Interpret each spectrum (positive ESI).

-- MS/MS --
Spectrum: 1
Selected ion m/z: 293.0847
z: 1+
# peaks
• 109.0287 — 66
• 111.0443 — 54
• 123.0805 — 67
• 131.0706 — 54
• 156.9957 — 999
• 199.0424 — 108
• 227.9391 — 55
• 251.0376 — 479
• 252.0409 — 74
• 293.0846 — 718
Losses from the precursor: C3H6 to 251.0376. Fragments: 251.0376 C12H11O4S+, 156.9957 C6H5O3S+. Likely 4-((4-Isopropoxyphenyl)sulfonyl)phenol, CC(C)Oc1ccc(S(=O)(=O)c2ccc(O)cc2)cc1 (C15H16O4S, [M+H]+). Likely class: Benzene and substituted derivatives. Retention time: 5.8 min.
Chance of each structure for C15H16O4S [M+H]+: 4-((4-Isopropoxyphenyl)sulfonyl)phenol, CC(C)Oc1ccc(S(=O)(=O)c2ccc(O)cc2)cc1 (0.86); not listed (0.14)

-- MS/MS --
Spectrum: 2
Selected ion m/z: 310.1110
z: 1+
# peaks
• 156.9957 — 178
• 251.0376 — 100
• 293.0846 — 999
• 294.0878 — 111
Losses from the precursor: NH3 to 293.0846. Fragments: 293.0846 C15H17O4S+, 251.0376 C12H11O4S+, 156.9957 C6H5O3S+. Tentatively 4-((4-Isopropoxyphenyl)sulfonyl)phenol, CC(C)Oc1ccc(S(=O)(=O)c2ccc(O)cc2)cc1 (C15H16O4S, [M+NH4]+). Likely class: Benzene and substituted derivatives. Retention time: 5.7 min.
Chance of each structure for C15H16O4S [M+NH4]+: 4-((4-Isopropoxyphenyl)sulfonyl)phenol, CC(C)Oc1ccc(S(=O)(=O)c2ccc(O)cc2)cc1 (0.60); not listed (0.40)

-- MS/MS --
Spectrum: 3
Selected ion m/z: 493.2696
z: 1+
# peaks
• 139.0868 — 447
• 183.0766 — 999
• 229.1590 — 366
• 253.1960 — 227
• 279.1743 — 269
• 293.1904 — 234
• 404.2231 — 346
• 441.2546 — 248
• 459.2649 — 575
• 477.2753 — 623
Ion formula probably C29H37N2O5+. Retention time: 6.8 min.

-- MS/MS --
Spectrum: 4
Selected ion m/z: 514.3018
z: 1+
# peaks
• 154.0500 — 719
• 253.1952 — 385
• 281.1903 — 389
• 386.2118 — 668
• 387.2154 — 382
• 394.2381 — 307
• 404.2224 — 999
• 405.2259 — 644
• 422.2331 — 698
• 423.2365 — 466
Low-mass fragments fit 154.0500 C7H8NO3+. Retention time: 7.2 min.

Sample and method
Acquired on: Q Exactive
Study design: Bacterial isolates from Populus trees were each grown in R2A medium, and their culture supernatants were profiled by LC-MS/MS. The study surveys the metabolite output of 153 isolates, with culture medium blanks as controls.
Run type: blank
Method: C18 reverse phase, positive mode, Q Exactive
Study: Populus trees 153 microbial isolates
Repository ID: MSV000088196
